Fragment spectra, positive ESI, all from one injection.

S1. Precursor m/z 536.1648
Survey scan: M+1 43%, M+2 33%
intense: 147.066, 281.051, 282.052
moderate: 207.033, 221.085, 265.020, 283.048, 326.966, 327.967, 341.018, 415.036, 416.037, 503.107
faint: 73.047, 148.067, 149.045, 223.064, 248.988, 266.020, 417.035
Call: Likely siloxane background ion. Confidence 0.95. Retention 14.2 min. Energy setting: 15.

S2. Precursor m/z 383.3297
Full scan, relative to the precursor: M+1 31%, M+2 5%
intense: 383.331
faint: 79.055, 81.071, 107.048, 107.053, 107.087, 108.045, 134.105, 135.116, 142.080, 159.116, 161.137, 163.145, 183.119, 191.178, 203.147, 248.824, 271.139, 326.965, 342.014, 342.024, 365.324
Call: Ion formula C27H43O+; adduct and structure open. A better scan would help confirm this. Retention 14.2 min. Energy setting: 15.

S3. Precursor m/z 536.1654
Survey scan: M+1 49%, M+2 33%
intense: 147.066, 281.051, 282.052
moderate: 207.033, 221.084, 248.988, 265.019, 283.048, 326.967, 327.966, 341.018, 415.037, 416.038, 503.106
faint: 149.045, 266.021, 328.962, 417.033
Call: Likely siloxane background ion. Confidence 0.95. Retention 14.2 min. Energy setting: 15.

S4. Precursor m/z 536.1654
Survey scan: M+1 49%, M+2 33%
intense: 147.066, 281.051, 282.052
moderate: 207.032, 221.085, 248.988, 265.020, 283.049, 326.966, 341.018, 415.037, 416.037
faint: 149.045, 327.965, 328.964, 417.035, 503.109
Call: Likely siloxane background ion. Confidence 0.95. Retention 14.2 min. Energy setting: 15.

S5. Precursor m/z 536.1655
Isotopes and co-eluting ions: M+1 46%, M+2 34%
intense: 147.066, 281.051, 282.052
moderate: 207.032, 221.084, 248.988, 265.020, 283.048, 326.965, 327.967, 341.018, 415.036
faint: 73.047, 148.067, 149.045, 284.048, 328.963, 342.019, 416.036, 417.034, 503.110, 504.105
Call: Likely siloxane background ion. Confidence 0.95. Retention 14.2 min. Energy setting: 15.

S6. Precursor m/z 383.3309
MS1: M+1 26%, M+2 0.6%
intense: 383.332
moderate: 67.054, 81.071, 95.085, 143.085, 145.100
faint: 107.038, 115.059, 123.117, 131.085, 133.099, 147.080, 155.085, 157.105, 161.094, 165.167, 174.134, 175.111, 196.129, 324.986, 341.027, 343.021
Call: Ion formula probably C27H43O+. Confidence 0.66. Retention 14.2 min. Energy setting: 15.
Candidates, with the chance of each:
- alfacalcidol, C=C1C(=CC=C2CCCC3(C)C2CCC3C(C)CCCC(C)C)CC(O)CC1O as [M+H-H2O]+, p=11%
- 3,5-cholestadien-7-one, CC(C)CCCC(C)C1CCC2C3C(=O)C=C4C=CCCC4(C)C3CCC12C as [M+H]+, p=6%
- 7alpha,25-dihydroxycholesterol, CC(CCCC(C)(C)O)C1CCC2C3C(O)C=C4CC(O)CCC4(C)C3CCC12C as [M+H-2H2O]+, p=4%
- other, p=79%

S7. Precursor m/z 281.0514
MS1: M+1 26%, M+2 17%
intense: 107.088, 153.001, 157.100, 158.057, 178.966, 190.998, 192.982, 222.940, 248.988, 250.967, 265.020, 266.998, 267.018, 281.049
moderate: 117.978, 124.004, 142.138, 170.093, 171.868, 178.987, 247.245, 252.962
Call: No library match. No confident formula. Retention 14.3 min. Energy setting: 15.

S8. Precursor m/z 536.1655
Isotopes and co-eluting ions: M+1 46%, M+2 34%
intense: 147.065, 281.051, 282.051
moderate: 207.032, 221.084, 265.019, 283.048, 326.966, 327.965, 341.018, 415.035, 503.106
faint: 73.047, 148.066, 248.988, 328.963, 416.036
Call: Likely siloxane background ion. Confidence 0.95. Retention 14.3 min. Energy setting: 15.

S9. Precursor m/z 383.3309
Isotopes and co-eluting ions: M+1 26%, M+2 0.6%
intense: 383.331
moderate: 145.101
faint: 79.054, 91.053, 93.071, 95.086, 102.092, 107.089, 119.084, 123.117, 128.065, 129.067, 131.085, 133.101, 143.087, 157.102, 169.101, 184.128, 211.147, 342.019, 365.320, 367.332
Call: Ion formula probably C27H43O+. Confidence 0.66. Retention 14.3 min. Energy setting: 15.

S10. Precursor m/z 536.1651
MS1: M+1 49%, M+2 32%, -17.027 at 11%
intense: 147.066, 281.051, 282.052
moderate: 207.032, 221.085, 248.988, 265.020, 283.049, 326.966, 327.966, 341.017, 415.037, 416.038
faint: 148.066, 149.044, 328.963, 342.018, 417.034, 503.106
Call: Likely siloxane background ion. Confidence 0.95. Retention 14.3 min. Energy setting: 15.

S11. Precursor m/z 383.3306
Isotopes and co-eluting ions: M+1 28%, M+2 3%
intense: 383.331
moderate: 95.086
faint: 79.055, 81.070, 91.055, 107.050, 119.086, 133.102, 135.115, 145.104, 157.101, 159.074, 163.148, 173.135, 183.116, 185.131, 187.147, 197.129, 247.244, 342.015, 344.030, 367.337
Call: Ion formula probably C27H43O+. Likely class: Steroids and steroid derivatives. Confidence 0.85. Retention 14.3 min. Energy setting: 15.

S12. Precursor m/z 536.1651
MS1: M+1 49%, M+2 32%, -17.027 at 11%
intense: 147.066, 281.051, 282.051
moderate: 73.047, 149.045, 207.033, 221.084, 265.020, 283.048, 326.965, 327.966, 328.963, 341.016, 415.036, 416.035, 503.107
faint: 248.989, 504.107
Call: Likely siloxane background ion. Confidence 0.95. Retention 14.3 min. Energy setting: 15.

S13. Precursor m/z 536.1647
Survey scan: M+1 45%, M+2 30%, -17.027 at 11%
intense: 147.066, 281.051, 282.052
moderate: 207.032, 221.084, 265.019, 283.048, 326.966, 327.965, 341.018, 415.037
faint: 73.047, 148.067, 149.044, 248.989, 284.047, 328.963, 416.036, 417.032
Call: Likely siloxane background ion. Confidence 0.95. Retention 14.3 min. Energy setting: 15.

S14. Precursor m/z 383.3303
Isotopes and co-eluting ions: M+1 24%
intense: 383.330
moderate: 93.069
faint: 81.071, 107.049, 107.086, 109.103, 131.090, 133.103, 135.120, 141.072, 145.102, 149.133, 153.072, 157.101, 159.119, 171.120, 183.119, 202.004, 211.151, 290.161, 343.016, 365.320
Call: Ion formula C27H43O+; adduct and structure open. Retention 14.3 min. Energy setting: 15.

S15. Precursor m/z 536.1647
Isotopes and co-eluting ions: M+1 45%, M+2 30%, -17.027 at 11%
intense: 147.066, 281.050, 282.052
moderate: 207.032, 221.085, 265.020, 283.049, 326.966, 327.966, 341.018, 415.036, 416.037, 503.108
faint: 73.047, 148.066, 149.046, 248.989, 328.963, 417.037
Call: Likely siloxane background ion. Confidence 0.95. Retention 14.3 min. Energy setting: 15.

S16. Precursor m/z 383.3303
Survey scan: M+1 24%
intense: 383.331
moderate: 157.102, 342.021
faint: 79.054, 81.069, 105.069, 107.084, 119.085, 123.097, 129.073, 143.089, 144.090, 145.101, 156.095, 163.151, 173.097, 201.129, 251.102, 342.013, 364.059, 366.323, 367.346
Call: Ion formula C27H43O+; adduct and structure open. A better scan would help confirm this. Retention 14.4 min. Energy setting: 15.

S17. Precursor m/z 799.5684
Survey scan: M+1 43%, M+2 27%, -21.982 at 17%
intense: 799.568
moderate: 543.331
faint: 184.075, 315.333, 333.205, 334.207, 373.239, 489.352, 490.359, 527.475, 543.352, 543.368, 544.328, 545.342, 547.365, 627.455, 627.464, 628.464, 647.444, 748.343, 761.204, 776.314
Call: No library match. No confident formula. Retention 14.4 min. Energy setting: 15.

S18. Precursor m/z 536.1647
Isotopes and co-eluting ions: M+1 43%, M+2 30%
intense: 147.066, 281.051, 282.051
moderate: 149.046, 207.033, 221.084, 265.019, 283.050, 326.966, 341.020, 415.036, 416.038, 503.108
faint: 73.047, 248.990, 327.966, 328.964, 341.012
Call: Likely siloxane background ion. Confidence 0.95. Retention 14.4 min. Energy setting: 15.

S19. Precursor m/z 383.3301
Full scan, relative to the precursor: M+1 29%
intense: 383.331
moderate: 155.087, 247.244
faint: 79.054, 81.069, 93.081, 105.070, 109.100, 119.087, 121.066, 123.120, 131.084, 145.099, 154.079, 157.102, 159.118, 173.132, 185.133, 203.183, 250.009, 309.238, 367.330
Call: Ion formula C27H43O+; adduct and structure open. A better scan would help confirm this. Confidence 0.97. Retention 14.4 min. Energy setting: 15.
Candidates, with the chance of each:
- 3,5-cholestadien-7-one, CC(C)CCCC(C)C1CCC2C3C(=O)C=C4C=CCCC4(C)C3CCC12C as [M+H]+, p=7%
- alfacalcidol, C=C1C(=CC=C2CCCC3(C)C2CCC3C(C)CCCC(C)C)CC(O)CC1O as [M+H-H2O]+, p=6%
- CC(C)CCCC(C)C1CCC2C3=CC=C4CC(O)C=CC4(C)C3CCC21C as [M+H]+, p=4%
- C=C1CCC(O)(O)CC1=CC=C1CCCC2(C)C1CCC2C(C)CCCC(C)C as [M+H-H2O]+, p=3%
- other, p=80%

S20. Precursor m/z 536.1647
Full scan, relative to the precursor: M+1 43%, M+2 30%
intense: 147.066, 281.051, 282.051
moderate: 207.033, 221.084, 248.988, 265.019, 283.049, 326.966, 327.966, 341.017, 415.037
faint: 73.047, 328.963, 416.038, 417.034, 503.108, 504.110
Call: Likely siloxane background ion. Confidence 0.95. Retention 14.4 min. Energy setting: 15.

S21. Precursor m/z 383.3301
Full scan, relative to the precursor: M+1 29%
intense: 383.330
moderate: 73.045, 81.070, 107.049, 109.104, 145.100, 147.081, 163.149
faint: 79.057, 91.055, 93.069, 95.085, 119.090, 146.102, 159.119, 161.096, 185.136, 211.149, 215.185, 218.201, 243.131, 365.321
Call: Ion formula probably C27H43O+. Confidence 0.57. Retention 14.4 min. Energy setting: 15.

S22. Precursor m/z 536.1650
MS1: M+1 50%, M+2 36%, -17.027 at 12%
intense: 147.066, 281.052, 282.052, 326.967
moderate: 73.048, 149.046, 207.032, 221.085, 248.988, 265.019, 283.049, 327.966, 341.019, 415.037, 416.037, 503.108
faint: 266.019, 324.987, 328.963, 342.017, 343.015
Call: Likely siloxane background ion. Confidence 0.95. Retention 14.4 min. Energy setting: 15.

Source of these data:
Instrument: Waters SYNAPT G2-S
